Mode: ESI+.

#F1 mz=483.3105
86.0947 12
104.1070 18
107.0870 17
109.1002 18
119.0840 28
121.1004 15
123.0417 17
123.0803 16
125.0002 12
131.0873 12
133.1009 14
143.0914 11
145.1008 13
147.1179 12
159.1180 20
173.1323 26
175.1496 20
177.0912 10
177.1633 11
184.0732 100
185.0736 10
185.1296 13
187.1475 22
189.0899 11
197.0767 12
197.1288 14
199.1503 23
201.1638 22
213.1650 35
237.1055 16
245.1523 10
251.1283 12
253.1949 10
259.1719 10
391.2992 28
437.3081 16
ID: Low-mass fragments fit 173.1323 C13H17+, 145.1008 C11H13+, 133.1009 C10H13+, 123.0803 C8H11O+, 121.1004 C9H13+, 104.1070 C5H14NO+. Often a marker: 104.1070 (choline); isomers are possible. Elutes at 383 s.

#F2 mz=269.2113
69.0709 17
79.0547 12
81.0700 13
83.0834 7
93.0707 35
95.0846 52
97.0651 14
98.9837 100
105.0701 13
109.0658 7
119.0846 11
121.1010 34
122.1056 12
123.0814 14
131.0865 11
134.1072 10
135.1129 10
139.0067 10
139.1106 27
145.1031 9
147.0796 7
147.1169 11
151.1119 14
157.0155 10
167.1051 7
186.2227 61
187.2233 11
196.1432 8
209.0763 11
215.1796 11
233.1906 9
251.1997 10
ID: Ion formula probably C16H29O3+. Elutes at 409 s.

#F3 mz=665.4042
109.1021 8
123.0785 8
135.1170 12 C10H15+
137.0582 15
145.0280 14 C9H5O2+
163.1120 10 C11H15O+
175.1479 23 C13H19+
177.0543 100 C10H9O3+
177.1685 10
178.0588 14
181.0835 15
189.1605 10
191.1783 9 C14H23+
195.0653 23 C10H11O4+
195.0991 7
197.0761 12
201.1651 26
203.1771 9
207.1736 11 C14H23O+
209.0809 13 C11H13O4+
214.1692 8
223.0952 10 C12H15O4+
233.1502 13
249.1498 8
271.1160 8 C13H19O6+
294.1420 8
307.1557 7
311.1464 9
323.1477 10 C17H23O6+
363.3114 10
389.3178 9
407.3318 20
409.3112 21
410.3158 11 C28H42O2+•
435.3270 36
453.3372 11
ID: [M+H]+ of C40H56O8; a weak lead is 3-O-trans-Feruloyleuscaphic acid, COc1cc(C=CC(=O)OC2C(O)CC3(C)C(CCC4(C)C3CC=C3C5C(C(=O)O)(CCC(C)C5(C)O)CCC34C)C2(C)C)ccc1O or something close to it. Class: Prenol lipids. (p = 0.51). Elutes at 438 s.
Possible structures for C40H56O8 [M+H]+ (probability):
13% 3-O-trans-Feruloyleuscaphic acid, COc1cc(C=CC(=O)OC2C(O)CC3(C)C(CCC4(C)C3CC=C3C5C(C(=O)O)(CCC(C)C5(C)O)CCC34C)C2(C)C)ccc1O
13% COc1cc(C=CC(=O)OCC2(C)C(O)CCC3(C)C2CCC2(C)C3CC=C3C4C(C(=O)O)(CCC(C)C4(C)O)CCC32C)ccc1O
74% something else

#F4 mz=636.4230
81.0703 7 C6H9+
95.0853 7 C7H11+
123.0419 20
123.1163 8 C9H15+
137.0567 15
137.1319 9 C10H17+
147.1149 7
165.1252 10
177.0904 5 C11H13O2+
179.0656 6
181.0865 6
193.0822 6
195.0990 10
197.0779 11
209.0780 10
209.1167 7 C12H17O3+
226.1797 7 C13H24NO2+
235.1331 5 C14H19O3+
237.1090 8
253.1070 5 C13H17O5+
255.1213 5 C13H19O5+
267.1172 6 C21H15+
271.1136 7
295.1148 5
295.1479 6 C23H19+
321.1329 5 C17H21O6+
323.1464 14
327.1472 8
341.1576 5
345.1483 6
349.2402 5
357.1510 7
367.1674 5
495.4051 100 C30H55O5+ loss of C2H8NO4P
496.4099 34
497.4126 7
ID: A weak lead: PE 27:1;O, C32H62NO9P, [M+H]+. This scan alone may not settle the call. (p = 0.69). Elutes at 502 s.

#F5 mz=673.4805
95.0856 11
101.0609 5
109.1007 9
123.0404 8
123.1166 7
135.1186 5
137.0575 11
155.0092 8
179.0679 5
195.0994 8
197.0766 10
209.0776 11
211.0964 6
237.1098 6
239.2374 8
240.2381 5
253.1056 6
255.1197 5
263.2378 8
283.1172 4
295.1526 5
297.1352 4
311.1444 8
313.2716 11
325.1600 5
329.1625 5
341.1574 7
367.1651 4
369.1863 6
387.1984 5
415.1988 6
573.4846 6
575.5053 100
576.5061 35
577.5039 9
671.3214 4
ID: Low-mass fragments fit 123.1166 C9H15+, 109.1007 C8H13+, 95.0856 C7H11+. Elutes at 519 s.

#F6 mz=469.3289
83.0852 4
107.0863 4
109.0995 4
121.0626 5 C6H10NaO+
123.0417 16
123.0806 6 C8H11O+
139.0740 5
151.0751 3
151.1489 5
153.0918 4
164.0825 4
177.0852 4
177.1296 4
181.0843 3
187.0357 100 C9H8NaO3+
188.0396 7
191.0656 5
197.0796 5 C10H13O4+
207.0989 4 C10H16NaO3+
209.0776 9 C9H14NaO4+
221.1103 3
223.0951 8 C12H15O4+
235.1318 5 C14H19O3+
237.1076 5
251.1239 4
253.1077 4
265.1044 4
267.1163 4
271.1119 4
283.1136 7
469.3292 11 precursor
ID: Ion formula probably C28H46NaO4+. (p = 0.56). Elutes at 535 s.

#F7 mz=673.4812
95.0854 10 C7H11+
109.1006 4 C8H13+
111.1174 4
123.0407 9
135.1150 4
137.0580 7
155.0110 9 C3H8O5P+
181.0834 6
183.0620 5
193.0852 5 C11H13O3+
195.0982 6
197.0768 8
209.0808 7 C11H13O4+
211.0928 3
223.0937 6
237.1124 8 C13H17O4+
239.2342 7
245.2270 3
251.1245 5
253.1070 4
255.1199 4
263.2357 9 C18H31O+
264.2386 3
295.1535 3
311.1472 4
313.2702 6
329.1545 3
337.2731 9 C21H37O3+
341.1521 6
357.1470 4
367.1753 4
369.1536 4
385.1849 4
575.5021 100 C37H67O4+ loss of H3PO4
576.5077 44
577.5081 8
ID: C37H70O8P+; most likely C37H69O8P as [M+H]+. No structure assigned. Class: Glycerophospholipids. (p = 0.93). Elutes at 552 s.

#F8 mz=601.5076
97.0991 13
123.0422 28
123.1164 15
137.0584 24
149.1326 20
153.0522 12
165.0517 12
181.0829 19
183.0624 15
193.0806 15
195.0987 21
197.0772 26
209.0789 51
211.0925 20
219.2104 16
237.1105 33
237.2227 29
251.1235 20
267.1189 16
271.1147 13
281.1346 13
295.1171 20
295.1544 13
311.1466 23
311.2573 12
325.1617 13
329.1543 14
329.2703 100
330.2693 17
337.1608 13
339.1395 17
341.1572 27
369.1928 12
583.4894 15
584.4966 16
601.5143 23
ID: Low-mass fragments fit 149.1326 C11H17+, 123.1164 C9H15+. Elutes at 554 s.

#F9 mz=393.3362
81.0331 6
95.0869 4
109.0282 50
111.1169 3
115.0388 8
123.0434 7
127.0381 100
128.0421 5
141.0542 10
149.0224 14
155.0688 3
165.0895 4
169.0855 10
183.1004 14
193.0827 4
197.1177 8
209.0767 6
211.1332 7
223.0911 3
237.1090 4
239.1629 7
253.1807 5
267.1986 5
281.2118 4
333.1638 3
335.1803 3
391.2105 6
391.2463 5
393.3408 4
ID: Low-mass fragments fit 141.0542 C7H9O3+, 115.0388 C5H7O3+, 109.0282 C6H5O2+, 81.0331 C5H5O+. Elutes at 604 s.

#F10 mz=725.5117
95.0851 7 C7H11+
109.1011 11 C8H13+
123.0406 15
123.1170 6 C9H15+
133.1006 5 C10H13+
137.0570 10
148.9978 8
179.0663 6
181.0835 9
183.0418 9 C5H12O5P+
193.0851 5 C11H13O3+
195.0985 8
197.0794 13
209.0780 15
211.0940 9
237.1094 14
251.1265 5 C14H19O4+
255.1211 6
263.2367 12 C18H31O+
309.1320 6
323.1446 7
329.1586 5
337.2737 9 C21H37O3+
351.1768 5
367.1714 8
369.1898 7
381.1868 10
383.1732 7
385.1797 7
397.1863 6
597.4880 10 C39H65O4+ loss of C2H9O4P
599.5040 100 C39H67O4+ loss of C2H7O4P
600.5072 34
601.5063 10
602.5180 7
723.4958 6
ID: C41H74O8P+; most likely C41H73O8P as [M+H]+. No structure assigned. This scan alone may not settle the call. (p = 0.91). Elutes at 621 s.
Possible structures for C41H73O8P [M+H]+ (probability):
30% CCCCCC=CCC=CCCCCCCCC(=O)OCC(COP(=O)(O)OCC)OC(=O)CCCCCCCC=CCC=CCCCCC
8% CCC=CCC=CCC=CCCCCCCCCCC(=O)OC(COC(=O)CCCCCCCC=CCCCCCC)COP(=O)(O)OCC
62% something else

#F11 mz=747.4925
123.0414 35
123.0790 10
137.0563 25 C6H10NaO2+
148.9970 100 C2H7NaO4P+
181.0831 15 C8H14NaO3+
193.0840 12 C9H14NaO3+
197.0778 21 C8H14NaO4+
209.0794 17 C11H13O4+
211.0952 15 C11H15O4+
223.0965 9 C12H15O4+
237.1098 26 C11H18NaO4+
251.1279 9 C14H19O4+
255.1187 11
263.2375 10
267.1184 10
271.1147 15
283.1145 9
307.1476 10 C24H19+
308.2974 9
329.1563 13
353.1553 10
367.1688 9
369.1871 11
385.1837 13
387.1957 13
397.1872 9
467.2500 20
599.5099 23
600.5013 18
603.5324 49
604.5372 27
621.4868 74
622.4857 42
623.4845 9
745.5870 9
747.4926 80 precursor
ID: C41H73NaO8P+; most likely C41H73O8P as [M+Na]+. No structure assigned. Class: Glycerophospholipids. (p = 0.87). Elutes at 631 s.
Possible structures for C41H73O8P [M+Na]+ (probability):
30% CCCCCC=CCC=CCC=CCC=CCCCC(=O)OC(COC(=O)CCCCCCCCCCCCCCC)COP(=O)(O)OCC
5% CCC=CCC=CCC=CCC=CCCC(=O)OC(COC(=O)CCCCCCCCCCCCCCCCCCC)COP(=O)(O)OCC
65% something else

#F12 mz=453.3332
95.0865 4
97.0647 6 C6H9O+
109.1024 3
113.0611 5
121.1003 5 C9H13+
123.0410 11
123.0802 7 C8H11O+
124.0863 4
137.0544 4
139.0727 5 C6H12NaO2+
165.0508 4
179.0687 5
179.1052 4
181.0822 4
187.0367 100 C9H8NaO3+
188.0385 11
193.0828 6 C9H14NaO3+
195.0978 4 C9H16NaO3+
209.0779 14
211.0986 4
221.1169 6 C13H17O3+
223.0914 6
237.1103 7
251.1232 4
265.1021 4
267.1197 5
283.1171 4
295.1512 5
451.2500 7
453.3331 10 precursor
ID: Ion formula probably C28H46NaO3+. Another ion of the same compound would help confirm this. (p = 0.70). Elutes at 631 s.

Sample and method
Source given for the study: Homo sapiens
Instrument: maXis
Extract: ethanol
Material: blackberries
Method: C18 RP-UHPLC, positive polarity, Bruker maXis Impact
Study: CIAO C18-LC-MS/MS Positive Polarity
Keywords: fecal, plasma, food
Accession: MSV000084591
